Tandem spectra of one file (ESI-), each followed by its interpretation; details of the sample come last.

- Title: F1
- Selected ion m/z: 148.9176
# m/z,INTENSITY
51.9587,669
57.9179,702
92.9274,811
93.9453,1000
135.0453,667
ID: Reads as inorganic or metal-containing ion. Observed at 9.1 min. Energy setting: 21.5.

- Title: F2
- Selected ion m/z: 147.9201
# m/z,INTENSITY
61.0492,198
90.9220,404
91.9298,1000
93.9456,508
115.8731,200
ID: Reads as inorganic or metal-containing ion. Observed at 9.1 min. Energy setting: 21.5.

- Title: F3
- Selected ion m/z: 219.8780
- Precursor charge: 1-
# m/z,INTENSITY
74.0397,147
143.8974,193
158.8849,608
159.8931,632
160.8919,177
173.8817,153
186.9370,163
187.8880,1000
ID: Reads as inorganic or metal-containing ion. Observed at 9.1 min. Energy setting: 21.5.

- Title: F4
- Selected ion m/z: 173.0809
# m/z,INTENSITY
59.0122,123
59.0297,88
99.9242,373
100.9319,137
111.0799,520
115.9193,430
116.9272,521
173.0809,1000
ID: Reads as inorganic or metal-containing ion. Observed at 9.1 min. Energy setting: 21.5.

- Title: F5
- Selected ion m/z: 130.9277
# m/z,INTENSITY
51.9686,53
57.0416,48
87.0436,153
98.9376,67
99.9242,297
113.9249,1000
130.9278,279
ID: Reads as inorganic or metal-containing ion. Observed at 9.1 min. Energy setting: 21.5.

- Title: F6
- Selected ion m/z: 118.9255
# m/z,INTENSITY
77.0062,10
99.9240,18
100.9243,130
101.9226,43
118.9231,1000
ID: Reads as inorganic or metal-containing ion. The spectrum may be mixed. Observed at 9.1 min. Energy setting: 21.5.

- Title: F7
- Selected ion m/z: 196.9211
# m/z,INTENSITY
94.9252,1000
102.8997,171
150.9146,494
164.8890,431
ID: Reads as inorganic or metal-containing ion. This scan alone may not settle the call. Observed at 9.1 min. Energy setting: 21.5.

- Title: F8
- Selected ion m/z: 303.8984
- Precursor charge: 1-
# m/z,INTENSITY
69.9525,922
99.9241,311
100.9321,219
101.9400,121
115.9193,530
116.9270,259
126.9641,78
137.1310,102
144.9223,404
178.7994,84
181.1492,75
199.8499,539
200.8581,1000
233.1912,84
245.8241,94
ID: Reads as inorganic or metal-containing ion. Observed at 9.2 min. Energy setting: 21.5.

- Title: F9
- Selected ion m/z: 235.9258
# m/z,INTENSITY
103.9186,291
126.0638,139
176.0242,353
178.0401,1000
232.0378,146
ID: Reads as inorganic or metal-containing ion. This scan alone may not settle the call. Observed at 9.2 min. Energy setting: 21.5.

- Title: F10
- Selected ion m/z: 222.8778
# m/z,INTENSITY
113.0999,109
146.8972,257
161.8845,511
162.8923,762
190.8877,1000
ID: Reads as inorganic or metal-containing ion. Observed at 9.2 min. Energy setting: 21.5.

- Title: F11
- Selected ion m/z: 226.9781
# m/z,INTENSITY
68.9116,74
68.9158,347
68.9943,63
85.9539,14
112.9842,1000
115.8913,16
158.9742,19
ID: Reads as inorganic or metal-containing ion. This scan alone may not settle the call. Observed at 9.2 min. Energy setting: 21.5.

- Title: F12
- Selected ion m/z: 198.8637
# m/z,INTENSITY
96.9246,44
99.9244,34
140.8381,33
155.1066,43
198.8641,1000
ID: Reads as inorganic or metal-containing ion. Observed at 9.2 min. Energy setting: 21.5.

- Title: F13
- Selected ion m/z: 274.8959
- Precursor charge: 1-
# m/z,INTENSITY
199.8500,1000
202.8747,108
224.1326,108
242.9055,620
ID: Reads as inorganic or metal-containing ion. This scan alone may not settle the call. Observed at 9.2 min. Energy setting: 21.5.

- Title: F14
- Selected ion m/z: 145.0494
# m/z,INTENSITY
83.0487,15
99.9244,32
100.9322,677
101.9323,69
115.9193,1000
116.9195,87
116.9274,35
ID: Reads as inorganic or metal-containing ion. The spectrum may be mixed. Observed at 9.2 min. Energy setting: 21.5.

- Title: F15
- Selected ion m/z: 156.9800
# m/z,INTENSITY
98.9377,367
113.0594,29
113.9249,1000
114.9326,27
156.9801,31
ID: Reads as inorganic or metal-containing ion. Observed at 9.2 min. Energy setting: 21.5.

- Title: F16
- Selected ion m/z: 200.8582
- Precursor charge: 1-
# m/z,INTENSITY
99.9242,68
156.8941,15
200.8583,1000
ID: Reads as inorganic or metal-containing ion. This scan alone may not settle the call. Observed at 9.2 min. Energy setting: 21.5.

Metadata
Sample origin: Solanum lycopersicum
Acquired on: Thermo Q Exactive Plus Orbitrap
Preparation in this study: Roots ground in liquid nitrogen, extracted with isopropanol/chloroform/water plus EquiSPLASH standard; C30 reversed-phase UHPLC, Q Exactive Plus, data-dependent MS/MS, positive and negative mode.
This injection: method: C30 reversed phase, negative mode; strain: Moneymaker; extract: isopropanol/chloroform/methanol lipid extraction; treatment: control (no waterlogging); material: roots
Dataset: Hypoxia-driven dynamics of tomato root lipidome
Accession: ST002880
